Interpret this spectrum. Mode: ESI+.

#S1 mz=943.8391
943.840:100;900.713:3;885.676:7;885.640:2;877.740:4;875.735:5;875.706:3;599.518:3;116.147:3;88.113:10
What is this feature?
Best ion formula, uncertain: C59H111N2O6+. This ion alone may not settle the call. RT = 10.0 min

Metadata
Organism or sample type: Homo sapiens
Material: plasma
Project: Metabolomics Workbench ST000708 - GNPS - Metabolic effects of weight reduction of very low energy diet vs dietary counseling
Keywords: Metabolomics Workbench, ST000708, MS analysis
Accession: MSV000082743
